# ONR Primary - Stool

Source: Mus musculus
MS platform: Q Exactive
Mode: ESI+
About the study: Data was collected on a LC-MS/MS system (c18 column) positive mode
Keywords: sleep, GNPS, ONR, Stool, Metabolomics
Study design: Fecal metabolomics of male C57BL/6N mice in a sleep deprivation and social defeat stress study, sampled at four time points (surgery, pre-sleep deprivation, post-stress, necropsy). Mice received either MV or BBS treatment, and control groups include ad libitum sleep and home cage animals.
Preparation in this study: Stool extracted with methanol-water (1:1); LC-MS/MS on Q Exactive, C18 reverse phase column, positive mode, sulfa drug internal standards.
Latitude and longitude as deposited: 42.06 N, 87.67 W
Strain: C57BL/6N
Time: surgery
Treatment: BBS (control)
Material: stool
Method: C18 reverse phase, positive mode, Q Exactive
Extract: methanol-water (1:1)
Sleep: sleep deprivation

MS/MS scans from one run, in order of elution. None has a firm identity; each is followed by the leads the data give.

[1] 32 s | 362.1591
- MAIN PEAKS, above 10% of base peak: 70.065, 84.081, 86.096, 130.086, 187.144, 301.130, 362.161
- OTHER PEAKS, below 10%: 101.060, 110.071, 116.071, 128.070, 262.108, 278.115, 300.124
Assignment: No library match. Formula: undetermined. Low-mass fragments fit 130.086 C6H12NO2+, 128.070 C6H10NO2+, 116.071 C5H10NO2+, 110.071 C5H8N3+, 101.060 C5H9O2+, 86.096 C5H12N+, 84.081 C5H10N+, 70.065 C4H8N+. Often a marker: 110.071 (histidine immonium), 86.096 (leucine or isoleucine immonium), 84.081 (lysine or pipecolate immonium); isomers are possible.

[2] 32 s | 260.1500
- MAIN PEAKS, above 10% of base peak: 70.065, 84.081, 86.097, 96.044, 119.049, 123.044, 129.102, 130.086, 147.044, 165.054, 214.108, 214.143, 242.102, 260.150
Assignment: Best ion formula, uncertain: C12H22NO5+. Confidence 0.72.
Peaks: 70.065 C4H8N+; 84.081 C5H10N+; 86.097 C5H12N+; 96.044 C5H6NO+; 119.049 C8H7O+; 123.044 C7H7O2+; 130.086 C6H12NO2+; 147.044 C9H7O2+; 165.054 C9H9O3+ (C3H13NO2 lost); 214.108 C10H16NO4+ (C2H6O lost); 214.143 C11H20NO3+ (CH2O2 lost); 260.150 precursor

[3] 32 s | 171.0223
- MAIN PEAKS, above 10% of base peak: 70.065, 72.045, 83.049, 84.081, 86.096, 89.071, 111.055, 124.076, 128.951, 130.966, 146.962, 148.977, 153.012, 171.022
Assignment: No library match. Formula: undetermined. Mass differences fit H2O to 153.012. Low-mass fragments fit 111.055 C5H7N2O+, 83.049 C5H7O+, 72.045 C3H6NO+.

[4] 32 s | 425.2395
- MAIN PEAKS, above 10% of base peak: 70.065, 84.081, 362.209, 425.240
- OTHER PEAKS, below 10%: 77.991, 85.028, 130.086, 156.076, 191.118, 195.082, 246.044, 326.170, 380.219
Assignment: Best ion formula, uncertain: C20H33N4O6+. Likely class: Carboxylic acids and derivatives. A better scan would help confirm this. Confidence 0.79.
Peaks: 70.065 C4H8N+; 84.081 C5H10N+; 85.028 C4H5O2+; 130.086 C6H12NO2+; 156.076 C6H10N3O2+; 191.118 C11H15N2O+; 326.170 C15H24N3O5+ (C5H9NO lost); 380.219 C19H30N3O5+ (CH3NO lost); 425.240 precursor

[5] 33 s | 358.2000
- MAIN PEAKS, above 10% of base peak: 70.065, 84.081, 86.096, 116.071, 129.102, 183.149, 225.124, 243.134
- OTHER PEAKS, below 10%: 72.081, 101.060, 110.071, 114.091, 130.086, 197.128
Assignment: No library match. Formula: undetermined. Low-mass fragments fit 129.102 C6H13N2O+, 116.071 C5H10NO2+, 110.071 C5H8N3+, 86.096 C5H12N+, 84.081 C5H10N+, 72.081 C4H10N+, 70.065 C4H8N+. Often a marker: 84.081 (lysine or pipecolate immonium), 70.065 (proline immonium); isomers are possible.

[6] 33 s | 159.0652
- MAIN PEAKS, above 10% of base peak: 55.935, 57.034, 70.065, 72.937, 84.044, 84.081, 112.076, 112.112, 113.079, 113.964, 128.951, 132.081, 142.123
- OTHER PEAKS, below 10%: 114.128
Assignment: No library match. Formula: undetermined. Low-mass fragments fit 84.044 C4H6NO+, 57.034 C3H5O+. Often a marker: 84.044 (glutamate or glutamine fragment); isomers are possible.

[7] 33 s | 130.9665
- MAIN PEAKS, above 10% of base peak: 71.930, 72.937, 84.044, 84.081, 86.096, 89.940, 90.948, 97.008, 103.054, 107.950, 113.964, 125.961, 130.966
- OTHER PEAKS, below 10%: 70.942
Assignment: Reads as iron adduct ion (FeC2H5NO2+). Confidence 0.97.

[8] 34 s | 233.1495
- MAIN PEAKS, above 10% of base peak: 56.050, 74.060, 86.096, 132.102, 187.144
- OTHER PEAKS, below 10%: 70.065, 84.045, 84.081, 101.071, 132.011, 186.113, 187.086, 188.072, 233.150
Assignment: C10H21N2O4+; most likely C10H20N2O4 as [M+H]+. No structure assigned. Confidence 0.97.
Ranked candidates for C10H20N2O4 [M+H]+: 0.30 Threonylleucine, CC(C)CC(NC(=O)C(N)C(C)O)C(=O)O; 0.10 Thr-Ile, CCC(C)C(NC(=O)C(N)C(C)O)C(=O)O; 0.60 other
Peaks: 56.050 C3H6N+; 70.065 C4H8N+; 74.060 C3H8NO+; 84.081 C5H10N+; 86.096 C5H12N+; 132.102 C6H14NO2+; 187.144 C9H19N2O2+ (CH2O2 lost); 233.150 precursor

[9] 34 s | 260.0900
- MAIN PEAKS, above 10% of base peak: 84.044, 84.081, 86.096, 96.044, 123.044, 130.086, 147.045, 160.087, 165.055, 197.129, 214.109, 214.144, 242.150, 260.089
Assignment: Best ion formula, uncertain: C14H14NO4+.

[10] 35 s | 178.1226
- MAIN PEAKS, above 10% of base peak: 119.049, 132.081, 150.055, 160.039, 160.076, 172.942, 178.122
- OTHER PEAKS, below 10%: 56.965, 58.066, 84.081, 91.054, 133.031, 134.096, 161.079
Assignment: Best ion formula, uncertain: C11H16NO+. A better scan would help confirm this.

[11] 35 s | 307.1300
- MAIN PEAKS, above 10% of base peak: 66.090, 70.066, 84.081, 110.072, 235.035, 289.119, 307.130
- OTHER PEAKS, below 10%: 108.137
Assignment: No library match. Formula: undetermined. Mass differences fit H2O to 289.119. Low-mass fragments fit 84.081 C5H10N+, 70.066 C4H8N+. Often a marker: 84.081 (lysine or pipecolate immonium), 70.066 (proline immonium); isomers are possible.

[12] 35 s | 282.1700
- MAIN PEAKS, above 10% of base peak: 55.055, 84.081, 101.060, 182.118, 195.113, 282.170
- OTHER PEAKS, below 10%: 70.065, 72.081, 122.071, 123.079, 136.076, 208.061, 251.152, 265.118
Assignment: Best ion formula, uncertain: C15H24NO4+. The call may need more than this one scan. Confidence 0.76.
Peaks: 55.055 C4H7+; 101.060 C5H9O2+; 182.118 C10H16NO2+; 251.152 C14H21NO3+•; 282.170 precursor

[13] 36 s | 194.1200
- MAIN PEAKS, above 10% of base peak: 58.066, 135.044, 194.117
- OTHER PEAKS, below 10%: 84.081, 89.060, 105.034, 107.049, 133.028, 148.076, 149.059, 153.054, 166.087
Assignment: C11H16NO2+; most likely C11H15NO2 as [M+H]+. No structure assigned. Confidence 0.84.
Ranked candidates for C11H15NO2 [M+H]+: 0.19 Butyl 4-aminobenzoate, CCCCOC(=O)c1ccc(N)cc1; 0.04 pentyl pyridine-4-carboxylate, CCCCCOC(=O)c1ccncc1; 0.77 other
Peaks: 58.066 C3H8N+; 84.081 C5H10N+; 107.049 C7H7O+ (C4H9NO lost); 135.044 C8H7O2+ (C3H9N lost); 194.117 precursor

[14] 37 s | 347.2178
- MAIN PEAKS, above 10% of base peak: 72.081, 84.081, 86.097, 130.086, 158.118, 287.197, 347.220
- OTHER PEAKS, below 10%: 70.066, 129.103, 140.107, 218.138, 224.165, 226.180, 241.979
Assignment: C16H31N2O6+; most likely C16H30N2O6 as [M+H]+. No structure assigned. Likely class: Carboxylic acids and derivatives. Confidence 0.72.
Peaks: 70.066 C4H8N+; 72.081 C4H10N+; 84.081 C5H10N+; 86.097 C5H12N+; 129.103 C6H13N2O+; 130.086 C6H12NO2+; 140.107 C8H14NO+; 158.118 C8H16NO2+; 218.138 C10H20NO4+; 224.165 C13H22NO2+; 226.180 C13H24NO2+; 287.197 C14H27N2O4+ (C2H4O2 lost); 347.220 precursor

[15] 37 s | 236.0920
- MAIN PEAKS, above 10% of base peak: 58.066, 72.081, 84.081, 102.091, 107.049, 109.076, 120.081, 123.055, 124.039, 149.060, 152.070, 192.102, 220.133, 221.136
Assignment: Best ion formula, uncertain: C12H14NO4+. A better scan would help confirm this. Confidence 0.76.
Peaks: 58.066 C3H8N+; 72.081 C4H10N+; 84.081 C5H10N+; 107.049 C7H7O+; 120.081 C8H10N+; 124.039 C6H6NO2+; 149.060 C9H9O2+ (C3H5NO2 lost); 152.070 C8H10NO2+ (C4H4O2 lost); 192.102 C11H14NO2+ (CO2 lost)

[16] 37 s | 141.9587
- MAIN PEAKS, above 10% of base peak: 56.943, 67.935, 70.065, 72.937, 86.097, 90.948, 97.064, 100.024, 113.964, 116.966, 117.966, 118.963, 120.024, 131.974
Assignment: Reads as inorganic or metal-containing ion. Confidence 0.80.

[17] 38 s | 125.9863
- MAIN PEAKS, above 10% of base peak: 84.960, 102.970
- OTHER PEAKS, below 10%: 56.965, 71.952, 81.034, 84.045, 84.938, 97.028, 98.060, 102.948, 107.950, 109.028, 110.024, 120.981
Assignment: Reads as calcium adduct ion (CaC3H4NO2+). Confidence 0.65.

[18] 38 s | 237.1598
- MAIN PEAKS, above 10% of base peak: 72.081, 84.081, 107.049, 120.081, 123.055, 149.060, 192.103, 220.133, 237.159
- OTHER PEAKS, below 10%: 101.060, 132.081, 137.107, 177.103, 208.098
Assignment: [M+H]+ of C13H20N2O2; best candidate, uncertain: N-(4-aminobutyl)-3-(4-hydroxyphenyl)propanimidic acid, NCCCCNC(=O)CCc1ccc(O)cc1. Confidence 0.61.
Ranked candidates for C13H20N2O2 [M+H]+: 0.61 N-(4-aminobutyl)-3-(4-hydroxyphenyl)propanimidic acid, NCCCCNC(=O)CCc1ccc(O)cc1; 0.04 N-(4-aminobutyl)-3-(2-hydroxyphenyl)propanamide, NCCCCNC(=O)CCc1ccccc1O; 0.35 other
Peaks: 72.081 C4H10N+; 84.081 C5H10N+; 101.060 C5H9O2+; 107.049 C7H7O+; 120.081 C8H10N+; 123.055 C6H7N2O+; 132.081 C9H10N+; 137.107 C8H13N2+; 149.060 C9H9O2+ (C4H12N2 lost); 177.103 C10H13N2O+ (C3H8O lost); 220.133 C13H18NO2+ (NH3 lost); 237.159 precursor

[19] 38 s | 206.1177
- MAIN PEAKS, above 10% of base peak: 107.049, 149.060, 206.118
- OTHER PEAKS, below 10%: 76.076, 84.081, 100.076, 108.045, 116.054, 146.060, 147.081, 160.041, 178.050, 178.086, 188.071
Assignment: C12H16NO2+; most likely C12H15NO2 as [M+H]+. No structure assigned. Confidence 0.73.
Ranked candidates: 0.43 N-cyclopropyl-3-(4-hydroxyphenyl)propanamide, O=C(CCc1ccc(O)cc1)NC1CC1 as [M+H]+; 0.03 O=C(CCc1ccc(O)cc1)NCCCO as [M+H-H2O]+ (in silico); 0.54 other
Peaks: 76.076 C3H10NO+; 84.081 C5H10N+; 100.076 C5H10NO+; 107.049 C7H7O+ (C5H9NO lost); 149.060 C9H9O2+ (C3H7N lost); 178.086 C10H12NO2+ (C2H4 lost); 206.118 precursor

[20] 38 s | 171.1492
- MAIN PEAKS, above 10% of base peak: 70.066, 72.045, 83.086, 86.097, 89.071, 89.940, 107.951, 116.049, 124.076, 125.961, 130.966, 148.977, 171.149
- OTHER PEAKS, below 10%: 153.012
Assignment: Best ion formula, uncertain: C9H19N2O+.

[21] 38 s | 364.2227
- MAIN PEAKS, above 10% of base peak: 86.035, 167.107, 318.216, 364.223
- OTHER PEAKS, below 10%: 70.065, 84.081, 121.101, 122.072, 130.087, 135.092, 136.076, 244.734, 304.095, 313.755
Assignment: Best ion formula, uncertain: C19H30N3O4+. A better scan would help confirm this. Confidence 0.71.
Peaks: 70.065 C4H8N+; 84.081 C5H10N+; 121.101 C9H13+; 122.072 C6H8N3+; 130.087 C6H12NO2+; 135.092 C8H11N2+; 136.076 C8H10NO+; 167.107 C10H15O2+; 318.216 C18H28N3O2+ (CH2O2 lost); 364.223 precursor

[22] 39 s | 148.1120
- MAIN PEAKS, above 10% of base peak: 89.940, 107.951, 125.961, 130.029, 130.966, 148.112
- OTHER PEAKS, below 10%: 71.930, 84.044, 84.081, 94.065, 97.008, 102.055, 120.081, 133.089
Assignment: Composition C10H14N+; not identified further. Possibly formed in the source.

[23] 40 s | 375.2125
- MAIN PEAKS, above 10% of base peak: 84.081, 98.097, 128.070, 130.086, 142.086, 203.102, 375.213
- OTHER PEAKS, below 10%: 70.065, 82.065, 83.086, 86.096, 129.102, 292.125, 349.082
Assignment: Best ion formula, uncertain: C17H31N2O7+. Another ion of the same compound would help confirm this. Confidence 0.55.
Peaks: 70.065 C4H8N+; 82.065 C5H8N+; 83.086 C6H11+; 84.081 C5H10N+; 86.096 C5H12N+; 98.097 C6H12N+; 128.070 C6H10NO2+; 129.102 C6H13N2O+; 130.086 C6H12NO2+; 142.086 C7H12NO2+; 203.102 C8H15N2O4+; 375.213 precursor

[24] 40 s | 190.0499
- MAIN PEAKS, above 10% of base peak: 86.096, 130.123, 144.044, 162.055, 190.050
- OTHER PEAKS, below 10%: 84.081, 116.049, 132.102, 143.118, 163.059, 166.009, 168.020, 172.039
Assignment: [M+H]+ of C10H7NO3; best candidate, uncertain: Kynurenic acid, O=C(O)c1cc(=O)c2ccccc2[nH]1. Likely class: Quinolines and derivatives. Confidence 0.67.
Ranked candidates for C10H7NO3 [M+H]+: 0.67 Kynurenic acid, O=C(O)c1cc(=O)c2ccccc2[nH]1; 0.05 8-hydroxy-2-quinolinecarboxylic acid, O=C(O)c1ccc2cccc(O)c2n1; 0.03 3-Hydroxyquinoline-2-carboxylic acid, O=C(O)c1nc2ccccc2cc1O; 0.25 other
Peaks: 116.049 C8H6N+ (C2H2O3 lost); 144.044 C9H6NO+ (CH2O2 lost); 162.055 C9H8NO2+ (CO lost); 190.050 precursor

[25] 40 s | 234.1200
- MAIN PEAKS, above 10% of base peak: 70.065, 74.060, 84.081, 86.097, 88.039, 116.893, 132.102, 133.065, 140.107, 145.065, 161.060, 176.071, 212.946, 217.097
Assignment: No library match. Formula: undetermined. Low-mass fragments fit 140.107 C8H14NO+, 132.102 C6H14NO2+, 88.039 C3H6NO2+, 86.097 C5H12N+, 84.081 C5H10N+, 74.060 C3H8NO+, 70.065 C4H8N+. Often a marker: 86.097 (leucine or isoleucine immonium), 70.065 (proline immonium); isomers are possible.

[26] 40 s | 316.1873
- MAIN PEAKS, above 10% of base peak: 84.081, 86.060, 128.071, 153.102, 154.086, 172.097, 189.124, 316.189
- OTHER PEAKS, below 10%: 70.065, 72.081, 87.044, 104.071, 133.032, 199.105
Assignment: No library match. Formula candidates: C14H26N3O5+, score 0.10. Low-mass fragments fit 172.097 C8H14NO3+, 154.086 C8H12NO2+, 153.102 C8H13N2O+, 128.071 C6H10NO2+, 104.071 C4H10NO2+, 87.044 C4H7O2+, 86.060 C4H8NO+, 84.081 C5H10N+, 72.081 C4H10N+, 70.065 C4H8N+. Often a marker: 84.081 (lysine or pipecolate immonium); isomers are possible.

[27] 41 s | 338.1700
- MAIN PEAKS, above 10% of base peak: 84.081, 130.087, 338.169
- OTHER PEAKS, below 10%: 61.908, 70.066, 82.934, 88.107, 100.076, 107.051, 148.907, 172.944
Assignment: C16H24N3O5+; most likely C16H23N3O5 as [M+H]+. No structure assigned. A better scan would help confirm this. Confidence 0.71.
Peaks: 70.066 C4H8N+; 84.081 C5H10N+; 100.076 C5H10NO+; 130.087 C6H12NO2+; 338.169 precursor

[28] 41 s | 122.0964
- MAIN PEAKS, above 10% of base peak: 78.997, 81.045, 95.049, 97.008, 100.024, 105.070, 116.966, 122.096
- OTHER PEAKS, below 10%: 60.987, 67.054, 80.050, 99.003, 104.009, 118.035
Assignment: Composition C8H12N+; not identified further.

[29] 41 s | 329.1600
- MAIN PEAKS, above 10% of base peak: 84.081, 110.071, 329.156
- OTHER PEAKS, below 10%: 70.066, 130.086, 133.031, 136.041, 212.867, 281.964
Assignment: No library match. Formula candidates: C17H21N4O3+, score 0.14. Low-mass fragments fit 130.086 C6H12NO2+, 110.071 C5H8N3+, 84.081 C5H10N+, 70.066 C4H8N+. Often a marker: 110.071 (histidine immonium), 84.081 (lysine or pipecolate immonium), 70.066 (proline immonium); isomers are possible.
